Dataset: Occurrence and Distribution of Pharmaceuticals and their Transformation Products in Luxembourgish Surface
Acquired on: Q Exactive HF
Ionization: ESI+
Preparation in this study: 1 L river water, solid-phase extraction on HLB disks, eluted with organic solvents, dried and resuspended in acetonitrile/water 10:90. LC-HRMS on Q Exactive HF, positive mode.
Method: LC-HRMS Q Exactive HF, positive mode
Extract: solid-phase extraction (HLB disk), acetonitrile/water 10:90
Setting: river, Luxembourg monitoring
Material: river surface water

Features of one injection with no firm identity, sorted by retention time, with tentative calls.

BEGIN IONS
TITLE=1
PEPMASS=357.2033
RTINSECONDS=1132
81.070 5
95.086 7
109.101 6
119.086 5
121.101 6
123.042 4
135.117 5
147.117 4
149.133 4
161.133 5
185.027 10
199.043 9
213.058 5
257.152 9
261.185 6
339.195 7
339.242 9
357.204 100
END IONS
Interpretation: Best ion formula, uncertain: C20H30NaO4+. Estimated probability 0.57.
Assigned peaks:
- 81.070 C6H9+
- 95.086 C7H11+
- 109.101 C8H13+
- 119.086 C9H11+
- 121.101 C9H13+
- 123.042 C5H8NaO2+
- 135.117 C10H15+
- 147.117 C11H15+
- 149.133 C11H17+
- 161.133 C12H17+
- 257.152 C15H22NaO2+
- 261.185 C17H25O2+
- 357.204 C20H30NaO4+ (precursor)

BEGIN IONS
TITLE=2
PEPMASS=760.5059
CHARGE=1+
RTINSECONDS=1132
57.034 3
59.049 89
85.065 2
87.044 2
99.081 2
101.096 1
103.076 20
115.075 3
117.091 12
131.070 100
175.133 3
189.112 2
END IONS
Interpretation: Fragments with one fitting formula: 131.070 C6H11O3+, 117.091 C6H13O2+, 103.076 C5H11O2+, 59.049 C3H7O+. No formula scored well. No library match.

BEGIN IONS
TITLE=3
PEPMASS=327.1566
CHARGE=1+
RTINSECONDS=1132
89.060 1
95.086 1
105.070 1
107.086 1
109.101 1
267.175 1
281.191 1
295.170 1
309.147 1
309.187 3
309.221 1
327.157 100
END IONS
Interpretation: Composition C18H24NaO4+; not identified further. A better scan would help confirm this.

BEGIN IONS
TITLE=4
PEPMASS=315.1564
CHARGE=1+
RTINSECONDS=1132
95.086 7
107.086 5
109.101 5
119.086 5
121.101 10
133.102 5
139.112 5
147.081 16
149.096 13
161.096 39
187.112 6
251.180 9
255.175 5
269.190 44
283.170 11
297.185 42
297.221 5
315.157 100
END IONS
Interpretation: Best ion formula, uncertain: C17H24NaO4+. A better scan would help confirm this. Estimated probability 0.77.
Assigned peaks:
- 95.086 C7H11+
- 107.086 C8H11+
- 109.101 C8H13+
- 119.086 C9H11+
- 121.101 C9H13+
- 133.102 C10H13+
- 139.112 C9H15O+
- 147.081 C10H11O+
- 149.096 C10H13O+
- 161.096 C11H13O+
- 187.112 C13H15O+
- 315.157 C17H24NaO4+ (precursor)

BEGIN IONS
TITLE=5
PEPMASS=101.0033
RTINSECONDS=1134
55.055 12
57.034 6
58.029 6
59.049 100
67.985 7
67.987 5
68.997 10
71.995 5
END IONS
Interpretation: Composition C2H6NaOS+; not identified further. This ion alone may not settle the call.

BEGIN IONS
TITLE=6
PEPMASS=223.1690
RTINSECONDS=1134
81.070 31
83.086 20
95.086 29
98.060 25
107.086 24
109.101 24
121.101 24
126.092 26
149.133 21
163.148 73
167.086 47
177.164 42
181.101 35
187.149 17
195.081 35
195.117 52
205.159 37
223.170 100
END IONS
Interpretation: Ion C14H23O2+, likely [M+H]+ of C14H22O2; structure open. Estimated probability 0.86.
Assigned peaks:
- 81.070 C6H9+
- 83.086 C6H11+
- 95.086 C7H11+
- 107.086 C8H11+
- 109.101 C8H13+
- 121.101 C9H13+
- 149.133 C11H17+
- 163.148 C12H19+
- 177.164 C13H21+
- 187.149 C14H19+
- 205.159 C14H21O+
- 223.170 C14H23O2+ (precursor)

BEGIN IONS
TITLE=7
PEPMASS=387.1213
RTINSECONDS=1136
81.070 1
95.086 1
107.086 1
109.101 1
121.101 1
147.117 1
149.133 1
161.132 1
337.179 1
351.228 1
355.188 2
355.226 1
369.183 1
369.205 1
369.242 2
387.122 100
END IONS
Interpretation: Fragments with one fitting formula: 161.132 C12H17+, 149.133 C11H17+, 147.117 C11H15+, 121.101 C9H13+, 109.101 C8H13+, 107.086 C8H11+, 95.086 C7H11+, 81.070 C6H9+. No formula scored well. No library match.

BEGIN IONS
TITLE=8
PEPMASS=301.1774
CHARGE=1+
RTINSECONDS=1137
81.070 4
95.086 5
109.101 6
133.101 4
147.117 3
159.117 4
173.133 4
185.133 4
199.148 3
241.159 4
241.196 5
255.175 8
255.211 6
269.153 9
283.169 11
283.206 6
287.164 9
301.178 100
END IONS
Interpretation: Fragments with one fitting formula: 173.133 C13H17+, 159.117 C12H15+, 147.117 C11H15+, 133.101 C10H13+, 109.101 C8H13+, 95.086 C7H11+, 81.070 C6H9+. No formula scored well. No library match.

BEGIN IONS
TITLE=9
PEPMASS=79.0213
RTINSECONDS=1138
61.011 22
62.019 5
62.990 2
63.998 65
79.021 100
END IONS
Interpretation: Best structure, with high confidence: Dimethyl sulfoxide, C[S+](C)[O-] (C2H6OS, [M+H]+). Estimated probability 0.90.
Ranked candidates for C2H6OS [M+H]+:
- Dimethyl sulfoxide, C[S+](C)[O-], p=0.90
- not listed, p=0.10
Assigned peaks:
- 61.011 C2H5S+
- 79.021 C2H7OS+ (precursor)

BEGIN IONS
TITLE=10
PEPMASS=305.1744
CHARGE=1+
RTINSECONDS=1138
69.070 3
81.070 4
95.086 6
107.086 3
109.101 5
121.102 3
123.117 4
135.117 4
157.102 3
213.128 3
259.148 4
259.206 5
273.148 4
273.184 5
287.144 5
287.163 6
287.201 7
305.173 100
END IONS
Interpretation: Precursor loses CH4O to 273.148. Fragments with one fitting formula: 157.102 C12H13+, 135.117 C10H15+, 123.117 C9H15+, 121.102 C9H13+, 109.101 C8H13+, 107.086 C8H11+, 95.086 C7H11+, 81.070 C6H9+, 69.070 C5H9+. No formula scored well. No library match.

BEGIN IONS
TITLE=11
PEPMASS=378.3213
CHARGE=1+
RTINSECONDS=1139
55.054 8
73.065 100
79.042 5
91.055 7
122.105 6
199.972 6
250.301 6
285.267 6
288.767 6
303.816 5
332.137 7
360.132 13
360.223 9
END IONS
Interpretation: Composition C20H44NO5+; not identified further. A better scan would help confirm this. Estimated probability 0.96.
Ranked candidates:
- 1,6,11,16,21-pentaoxacyclopentacosane, C1CCOCCCCOCCCCOCCCCOCCCCOC1 as [M+NH4]+, p=0.44
- 4-[4-[4-[4-(4-aminobutoxy)butoxy]butoxy]butoxy]butan-1-ol, NCCCCOCCCCOCCCCOCCCCOCCCCO as [M+H]+, p=0.05
- not listed, p=0.51
Assigned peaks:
- 55.054 C4H7+
- 73.065 C4H9O+
- 91.055 C7H7+

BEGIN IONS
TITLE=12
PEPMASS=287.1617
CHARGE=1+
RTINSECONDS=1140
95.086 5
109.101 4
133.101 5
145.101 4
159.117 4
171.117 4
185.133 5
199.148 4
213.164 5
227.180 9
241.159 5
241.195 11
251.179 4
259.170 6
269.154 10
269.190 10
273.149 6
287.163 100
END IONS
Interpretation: Fragments with one fitting formula: 159.117 C12H15+, 145.101 C11H13+, 133.101 C10H13+, 109.101 C8H13+, 95.086 C7H11+. No formula scored well. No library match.

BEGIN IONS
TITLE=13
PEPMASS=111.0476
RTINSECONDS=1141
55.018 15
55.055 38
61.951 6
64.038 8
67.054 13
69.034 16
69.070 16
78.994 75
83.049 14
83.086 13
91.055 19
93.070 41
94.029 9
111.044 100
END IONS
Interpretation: No formula scored well. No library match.

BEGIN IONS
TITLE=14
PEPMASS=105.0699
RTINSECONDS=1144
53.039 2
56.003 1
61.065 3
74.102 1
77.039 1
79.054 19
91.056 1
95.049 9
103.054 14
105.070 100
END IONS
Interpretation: Composition C8H9+; not identified further.

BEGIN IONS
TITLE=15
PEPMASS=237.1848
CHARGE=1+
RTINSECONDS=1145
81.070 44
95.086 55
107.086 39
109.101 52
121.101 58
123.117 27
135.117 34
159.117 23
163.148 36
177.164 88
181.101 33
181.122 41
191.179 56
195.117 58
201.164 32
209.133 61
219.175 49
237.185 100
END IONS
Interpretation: Ion C15H25O2+, likely [M+H]+ of C15H24O2; structure open. Estimated probability 0.84.
Assigned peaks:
- 81.070 C6H9+
- 95.086 C7H11+
- 107.086 C8H11+
- 109.101 C8H13+
- 121.101 C9H13+
- 123.117 C9H15+
- 135.117 C10H15+
- 159.117 C12H15+
- 163.148 C12H19+
- 177.164 C13H21+
- 181.122 C11H17O2+
- 191.179 C14H23+
- 201.164 C15H21+
- 219.175 C15H23O+
- 237.185 C15H25O2+ (precursor)
